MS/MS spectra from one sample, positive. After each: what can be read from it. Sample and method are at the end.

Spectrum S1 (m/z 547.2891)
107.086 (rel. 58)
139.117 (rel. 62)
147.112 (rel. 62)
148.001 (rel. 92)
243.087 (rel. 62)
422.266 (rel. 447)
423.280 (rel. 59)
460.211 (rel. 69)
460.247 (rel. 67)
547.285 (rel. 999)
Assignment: Fragments with one fitting formula: 147.112 C6H15N2O2+, 107.086 C8H11+. Eluted at 3.4 min.

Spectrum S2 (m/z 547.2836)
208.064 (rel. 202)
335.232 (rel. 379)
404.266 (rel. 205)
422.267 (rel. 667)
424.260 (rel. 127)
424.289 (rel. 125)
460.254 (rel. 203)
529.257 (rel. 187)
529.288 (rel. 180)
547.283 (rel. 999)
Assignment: No annotation. Eluted at 3.4 min.

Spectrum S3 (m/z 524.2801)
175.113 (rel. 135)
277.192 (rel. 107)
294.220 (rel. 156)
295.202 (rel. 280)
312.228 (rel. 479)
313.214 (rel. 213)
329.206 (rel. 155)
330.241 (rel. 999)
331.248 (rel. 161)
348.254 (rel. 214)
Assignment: No confident match or formula. Eluted at 3.5 min.

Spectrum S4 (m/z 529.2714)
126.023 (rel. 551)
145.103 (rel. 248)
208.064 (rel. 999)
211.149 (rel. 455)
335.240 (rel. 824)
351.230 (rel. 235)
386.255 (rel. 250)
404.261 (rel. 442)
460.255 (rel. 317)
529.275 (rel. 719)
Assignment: Ranked ion formulas (unconfirmed): C29H41N2O5S+ (92% of fragment height). Eluted at 3.7 min.

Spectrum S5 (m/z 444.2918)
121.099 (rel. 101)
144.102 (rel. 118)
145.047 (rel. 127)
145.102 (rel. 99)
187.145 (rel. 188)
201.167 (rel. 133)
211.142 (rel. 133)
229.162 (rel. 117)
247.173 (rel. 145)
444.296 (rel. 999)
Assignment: Fragments with one fitting formula: 145.102 C11H13+. Eluted at 4.3 min.

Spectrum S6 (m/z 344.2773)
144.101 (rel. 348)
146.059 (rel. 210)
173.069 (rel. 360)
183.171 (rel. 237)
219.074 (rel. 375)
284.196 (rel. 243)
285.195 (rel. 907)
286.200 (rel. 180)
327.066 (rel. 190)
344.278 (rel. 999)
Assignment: Tentative composition C19H38NO4+. A better scan would help confirm this. Eluted at 5.0 min.

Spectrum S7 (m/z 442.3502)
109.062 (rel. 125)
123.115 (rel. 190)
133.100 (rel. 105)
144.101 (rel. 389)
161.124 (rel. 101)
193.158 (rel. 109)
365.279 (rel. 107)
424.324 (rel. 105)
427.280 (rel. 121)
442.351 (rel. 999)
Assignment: Fragments with one fitting formula: 133.100 C10H13+. Eluted at 5.2 min.

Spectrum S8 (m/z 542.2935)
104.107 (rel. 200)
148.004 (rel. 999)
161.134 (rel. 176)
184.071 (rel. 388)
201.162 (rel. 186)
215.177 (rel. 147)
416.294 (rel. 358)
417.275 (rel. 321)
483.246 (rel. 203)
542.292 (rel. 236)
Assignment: Fragments with one fitting formula: 104.107 C5H14NO+. Eluted at 5.8 min.

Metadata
Source given for the study: animalia
MS platform: maXis
Preparation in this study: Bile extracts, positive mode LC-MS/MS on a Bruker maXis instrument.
Run details: material: bile; method: positive mode LC-MS/MS, maXis
Dataset: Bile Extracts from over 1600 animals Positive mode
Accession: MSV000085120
